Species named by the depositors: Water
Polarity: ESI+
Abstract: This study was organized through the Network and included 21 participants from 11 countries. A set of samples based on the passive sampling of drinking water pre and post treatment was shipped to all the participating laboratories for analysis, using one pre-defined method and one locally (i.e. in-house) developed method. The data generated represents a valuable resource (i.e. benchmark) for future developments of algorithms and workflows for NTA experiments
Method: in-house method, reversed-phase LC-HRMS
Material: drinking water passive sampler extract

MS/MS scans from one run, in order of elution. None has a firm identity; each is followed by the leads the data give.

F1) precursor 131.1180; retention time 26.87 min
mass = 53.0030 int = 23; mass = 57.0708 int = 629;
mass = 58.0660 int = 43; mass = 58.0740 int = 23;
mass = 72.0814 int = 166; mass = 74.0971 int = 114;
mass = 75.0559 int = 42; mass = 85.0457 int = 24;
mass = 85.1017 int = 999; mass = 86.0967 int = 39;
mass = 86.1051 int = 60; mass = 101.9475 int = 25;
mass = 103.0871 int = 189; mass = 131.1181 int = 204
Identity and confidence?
Neutral losses: C2H4 to 103.0871. Assigned ions: 103.0871 C4H11N2O+, 57.0708 C4H9+. Likely formula C6H14N2O ([M+H]+, ion C6H15N2O+). (p = 0.93).
Structure candidates for C6H14N2O [M+H]+, most likely first: N-butyl-N-ethylnitrous amide, CCCCN(CC)N=O 31%; none of these 69%

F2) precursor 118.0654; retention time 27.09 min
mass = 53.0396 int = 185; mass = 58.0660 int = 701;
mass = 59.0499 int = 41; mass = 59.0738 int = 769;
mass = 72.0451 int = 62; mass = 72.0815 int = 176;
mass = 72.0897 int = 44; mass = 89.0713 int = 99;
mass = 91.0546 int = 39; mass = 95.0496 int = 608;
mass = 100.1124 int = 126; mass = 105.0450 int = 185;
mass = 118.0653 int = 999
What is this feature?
Tentative composition C8H8N+. The call may need more than this one scan.

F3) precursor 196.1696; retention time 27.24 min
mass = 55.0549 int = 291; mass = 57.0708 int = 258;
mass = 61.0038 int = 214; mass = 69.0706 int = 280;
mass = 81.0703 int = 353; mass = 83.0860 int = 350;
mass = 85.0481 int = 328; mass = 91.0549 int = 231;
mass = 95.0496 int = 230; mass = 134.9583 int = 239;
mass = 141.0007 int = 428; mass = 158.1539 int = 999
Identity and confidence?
Main product ions: 158.1539 C9H20NO+, 83.0860 C6H11+, 81.0703 C6H9+. Tentative composition C12H22NO+. (p = 0.69).
Structure candidates for C12H21NO [M+H]+, most likely first: 5-cyclohexyl-5-ethylpyrrolidin-2-one, CCC1(C2CCCCC2)CCC(=O)N1 4%; 3-(furan-2-yl)-6-methylheptan-1-amine, CC(C)CCC(CCN)c1ccco1 4%; Cornifronin A, CCCCC(C)C=C(C)C=CC(N)=O 4%; none of these 88%

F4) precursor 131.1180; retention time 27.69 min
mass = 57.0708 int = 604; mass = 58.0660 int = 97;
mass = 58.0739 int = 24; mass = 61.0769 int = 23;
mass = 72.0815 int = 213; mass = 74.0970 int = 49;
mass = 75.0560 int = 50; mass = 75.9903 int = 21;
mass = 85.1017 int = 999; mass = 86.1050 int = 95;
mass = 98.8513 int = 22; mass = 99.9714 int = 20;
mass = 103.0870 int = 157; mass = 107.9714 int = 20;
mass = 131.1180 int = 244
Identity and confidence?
Neutral losses: C2H4 to 103.0870. Likely formula C6H14N2O ([M+H]+, ion C6H15N2O+).

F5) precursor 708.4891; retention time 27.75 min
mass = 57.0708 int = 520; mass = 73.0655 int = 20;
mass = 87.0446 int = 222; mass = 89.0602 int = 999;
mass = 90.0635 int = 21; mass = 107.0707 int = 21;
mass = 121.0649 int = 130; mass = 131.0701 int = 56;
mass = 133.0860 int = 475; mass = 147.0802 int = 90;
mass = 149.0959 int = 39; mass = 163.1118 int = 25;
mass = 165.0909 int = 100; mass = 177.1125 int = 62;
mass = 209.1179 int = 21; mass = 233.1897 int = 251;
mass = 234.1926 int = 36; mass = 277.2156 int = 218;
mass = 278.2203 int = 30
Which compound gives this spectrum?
Fragment formulas: 133.0860 C6H13O3+, 89.0602 C4H9O2+, 57.0708 C4H9+. [M+NH4]+ of C36H66O12, probably Octoxynol-11, CC(C)(C)CC(C)(C)c1ccc(OCCOCCOCCOCCOCCOCCOCCOCCOCCOCCOCCO)cc1. (p = 0.76).
Structure candidates for C36H66O12 [M+NH4]+, most likely first: Octoxynol-11, CC(C)(C)CC(C)(C)c1ccc(OCCOCCOCCOCCOCCOCCOCCOCCOCCOCCOCCO)cc1 76%; CCCCCCCCc1ccc(OCCOCCOCCOCCOCCOCCOCCOCCOCCOCCOCCO)cc1 3%; none of these 21%

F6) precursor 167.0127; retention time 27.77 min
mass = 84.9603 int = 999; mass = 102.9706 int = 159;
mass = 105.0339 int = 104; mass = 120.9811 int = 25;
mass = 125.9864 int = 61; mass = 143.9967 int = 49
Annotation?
Likely inorganic or metal-containing ion. (p = 0.80)

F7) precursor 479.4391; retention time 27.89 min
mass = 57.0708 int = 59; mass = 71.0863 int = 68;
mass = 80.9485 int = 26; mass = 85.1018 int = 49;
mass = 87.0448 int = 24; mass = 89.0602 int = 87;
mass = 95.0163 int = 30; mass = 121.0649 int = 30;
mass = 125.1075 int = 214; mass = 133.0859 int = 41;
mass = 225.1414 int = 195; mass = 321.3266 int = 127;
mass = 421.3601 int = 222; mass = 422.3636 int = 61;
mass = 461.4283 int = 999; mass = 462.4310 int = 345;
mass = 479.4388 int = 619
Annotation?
Neutral losses: H2O to 461.4283. Fragments with one fitting formula: 125.1075 C7H13N2+. No confident formula. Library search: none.

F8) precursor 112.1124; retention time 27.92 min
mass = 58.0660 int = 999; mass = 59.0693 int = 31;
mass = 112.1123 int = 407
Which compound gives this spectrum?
Tentative composition C7H14N+. The call may need more than this one scan. (p = 0.60).
Structure candidates for C7H14N [M]+, most likely first: 1,1-dimethyl-3,6-dihydro-2H-pyridin-1-ium, C[N+]1(C)CC=CCC1 22%; none of these 78%
